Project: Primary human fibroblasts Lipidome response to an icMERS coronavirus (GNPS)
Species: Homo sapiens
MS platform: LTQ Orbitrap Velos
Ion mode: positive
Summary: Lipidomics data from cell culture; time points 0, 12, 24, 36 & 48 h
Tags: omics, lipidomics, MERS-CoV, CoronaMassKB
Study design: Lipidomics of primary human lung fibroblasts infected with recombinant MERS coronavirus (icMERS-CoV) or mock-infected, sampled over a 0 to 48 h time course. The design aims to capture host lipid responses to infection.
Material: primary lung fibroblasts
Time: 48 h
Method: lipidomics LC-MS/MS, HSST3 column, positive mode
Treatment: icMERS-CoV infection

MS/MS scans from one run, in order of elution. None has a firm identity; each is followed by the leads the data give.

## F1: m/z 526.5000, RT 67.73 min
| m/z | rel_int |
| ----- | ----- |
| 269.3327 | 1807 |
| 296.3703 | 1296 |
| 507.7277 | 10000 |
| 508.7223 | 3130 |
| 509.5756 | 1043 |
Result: Reads as inorganic or metal-containing ion.

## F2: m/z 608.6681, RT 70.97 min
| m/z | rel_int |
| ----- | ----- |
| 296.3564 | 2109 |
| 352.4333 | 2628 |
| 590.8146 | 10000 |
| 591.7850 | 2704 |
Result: Ion formula probably C41H86NO+.

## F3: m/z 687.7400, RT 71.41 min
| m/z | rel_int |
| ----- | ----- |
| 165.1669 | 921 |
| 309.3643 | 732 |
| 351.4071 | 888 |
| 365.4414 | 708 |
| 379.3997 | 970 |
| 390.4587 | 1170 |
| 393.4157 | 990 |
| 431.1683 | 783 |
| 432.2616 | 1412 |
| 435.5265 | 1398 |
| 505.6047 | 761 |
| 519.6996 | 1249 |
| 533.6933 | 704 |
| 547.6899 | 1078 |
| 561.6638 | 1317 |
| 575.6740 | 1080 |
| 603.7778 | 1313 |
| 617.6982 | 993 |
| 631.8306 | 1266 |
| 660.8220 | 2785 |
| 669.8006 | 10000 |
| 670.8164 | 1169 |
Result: Reads as inorganic or metal-containing ion.

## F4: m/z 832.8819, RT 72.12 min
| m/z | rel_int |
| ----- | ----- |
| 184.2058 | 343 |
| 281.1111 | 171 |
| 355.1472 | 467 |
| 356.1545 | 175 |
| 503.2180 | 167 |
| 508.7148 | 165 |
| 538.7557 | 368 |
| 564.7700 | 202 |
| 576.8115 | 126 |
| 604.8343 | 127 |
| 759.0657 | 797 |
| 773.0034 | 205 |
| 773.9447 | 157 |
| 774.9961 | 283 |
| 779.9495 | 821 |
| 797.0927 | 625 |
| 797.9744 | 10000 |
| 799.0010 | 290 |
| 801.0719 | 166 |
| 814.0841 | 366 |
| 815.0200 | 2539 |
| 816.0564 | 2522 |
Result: Ion formula probably C56H114NO2+. Much of the strong signal is not assigned to this ion.

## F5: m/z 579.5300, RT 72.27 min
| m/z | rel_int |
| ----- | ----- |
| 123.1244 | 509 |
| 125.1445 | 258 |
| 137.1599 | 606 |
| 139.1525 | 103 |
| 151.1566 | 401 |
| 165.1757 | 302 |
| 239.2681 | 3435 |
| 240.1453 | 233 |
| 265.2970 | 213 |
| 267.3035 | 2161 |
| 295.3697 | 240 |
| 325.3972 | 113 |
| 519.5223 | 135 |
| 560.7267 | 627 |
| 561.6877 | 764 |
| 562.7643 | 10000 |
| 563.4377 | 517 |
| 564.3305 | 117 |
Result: Composition C37H71O4+; not identified further. A better scan would help confirm this.

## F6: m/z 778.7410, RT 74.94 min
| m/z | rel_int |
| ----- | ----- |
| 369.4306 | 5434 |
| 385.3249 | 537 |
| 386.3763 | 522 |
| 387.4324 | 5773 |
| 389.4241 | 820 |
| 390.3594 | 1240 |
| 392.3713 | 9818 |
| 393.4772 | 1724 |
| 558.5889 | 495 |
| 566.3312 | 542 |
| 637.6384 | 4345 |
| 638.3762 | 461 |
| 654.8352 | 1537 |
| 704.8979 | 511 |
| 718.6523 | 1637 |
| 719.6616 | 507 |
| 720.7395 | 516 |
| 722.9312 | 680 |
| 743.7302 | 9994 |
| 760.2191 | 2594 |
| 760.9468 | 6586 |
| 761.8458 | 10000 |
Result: Ion formula probably C53H96NO2+.

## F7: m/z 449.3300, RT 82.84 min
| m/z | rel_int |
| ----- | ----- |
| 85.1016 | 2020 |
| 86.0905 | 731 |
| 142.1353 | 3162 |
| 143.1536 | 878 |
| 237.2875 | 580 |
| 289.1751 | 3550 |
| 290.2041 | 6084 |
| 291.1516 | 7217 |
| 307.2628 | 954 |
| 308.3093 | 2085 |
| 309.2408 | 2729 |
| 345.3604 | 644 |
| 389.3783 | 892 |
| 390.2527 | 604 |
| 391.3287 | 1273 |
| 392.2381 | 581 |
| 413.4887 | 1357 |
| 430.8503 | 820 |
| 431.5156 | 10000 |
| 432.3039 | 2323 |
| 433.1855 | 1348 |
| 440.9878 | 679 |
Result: Precursor loses NH3 to 432.3039. Low-mass fragments fit 143.1536 C8H19N2+, 85.1016 C6H13+.

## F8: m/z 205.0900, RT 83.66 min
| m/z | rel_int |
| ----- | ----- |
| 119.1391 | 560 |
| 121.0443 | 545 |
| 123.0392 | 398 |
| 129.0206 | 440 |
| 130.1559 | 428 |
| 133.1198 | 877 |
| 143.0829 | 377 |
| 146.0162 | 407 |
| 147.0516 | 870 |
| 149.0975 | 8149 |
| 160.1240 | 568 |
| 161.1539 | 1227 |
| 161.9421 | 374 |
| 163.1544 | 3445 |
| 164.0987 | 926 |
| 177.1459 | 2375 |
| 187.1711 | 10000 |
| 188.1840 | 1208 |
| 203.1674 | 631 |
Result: Unknown.

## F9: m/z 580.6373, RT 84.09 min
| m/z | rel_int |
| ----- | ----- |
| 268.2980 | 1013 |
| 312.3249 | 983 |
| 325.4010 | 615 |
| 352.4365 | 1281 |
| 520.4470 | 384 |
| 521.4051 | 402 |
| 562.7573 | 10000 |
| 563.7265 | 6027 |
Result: Ion formula probably C39H82NO+.

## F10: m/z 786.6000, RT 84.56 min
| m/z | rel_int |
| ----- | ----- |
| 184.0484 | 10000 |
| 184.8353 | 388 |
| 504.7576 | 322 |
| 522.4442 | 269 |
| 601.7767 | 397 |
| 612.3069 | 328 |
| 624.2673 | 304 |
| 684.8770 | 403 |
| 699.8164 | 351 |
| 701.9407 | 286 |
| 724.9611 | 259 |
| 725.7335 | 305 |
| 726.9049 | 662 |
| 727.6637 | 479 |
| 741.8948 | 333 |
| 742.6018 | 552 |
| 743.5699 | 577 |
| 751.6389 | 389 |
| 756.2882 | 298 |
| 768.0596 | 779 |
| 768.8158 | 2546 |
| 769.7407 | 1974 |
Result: Ion formula probably C44H85NO8P+. Likely class: Glycerophospholipids.

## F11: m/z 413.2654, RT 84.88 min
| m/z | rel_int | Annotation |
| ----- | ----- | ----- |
| 111.1207 | 303 |  |
| 129.1117 | 422 |  |
| 171.1179 | 535 |  |
| 189.0695 | 312 |  |
| 225.1711 | 241 |  |
| 255.1908 | 1290 |  |
| 269.3101 | 1458 |  |
| 273.1138 | 852 |  |
| 287.2559 | 306 |  |
| 301.1754 | 10000 | C17H26NaO3+ |
| 302.2336 | 557 |  |
| 313.2873 | 449 |  |
| 328.2008 | 417 |  |
| 352.3429 | 258 |  |
| 353.3497 | 1010 |  |
| 357.4170 | 324 |  |
| 367.4058 | 397 |  |
| 371.2725 | 386 |  |
| 377.3754 | 329 |  |
| 394.3670 | 773 |  |
| 395.3384 | 3525 |  |
| 396.3906 | 1019 |  |
Result: Ion formula probably C24H38NaO4+.

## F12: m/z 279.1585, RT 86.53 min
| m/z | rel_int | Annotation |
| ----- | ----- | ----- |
| 95.0853 | 147 |  |
| 109.1010 | 157 |  |
| 149.0230 | 10000 | C8H5O3+ |
| 261.2206 | 148 |  |
Result: Tentatively Dibutyl phthalate, CCCCOC(=O)c1ccccc1C(=O)OCCCC or a related isomer (C16H22O4, [M+H]+). Likely class: Benzene and substituted derivatives.
Possible structures for C16H22O4 [M+H]+ (probability): Dibutyl phthalate, CCCCOC(=O)c1ccccc1C(=O)OCCCC 52%; Diisobutyl phthalate, CC(C)COC(=O)c1ccccc1C(=O)OCC(C)C 7%; MEHP, CCCCC(CC)COC(=O)c1ccccc1C(=O)O 5%; something else 36%

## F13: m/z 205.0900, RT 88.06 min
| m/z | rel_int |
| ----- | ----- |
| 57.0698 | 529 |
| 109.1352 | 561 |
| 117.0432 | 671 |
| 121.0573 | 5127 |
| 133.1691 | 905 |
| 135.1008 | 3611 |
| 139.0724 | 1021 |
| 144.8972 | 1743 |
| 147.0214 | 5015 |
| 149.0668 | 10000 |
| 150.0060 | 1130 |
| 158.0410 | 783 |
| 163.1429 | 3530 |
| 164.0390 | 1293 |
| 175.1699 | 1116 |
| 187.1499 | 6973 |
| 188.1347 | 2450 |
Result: Low-mass fragments fit 135.1008 C6H15O3+, 57.0698 C4H9+.
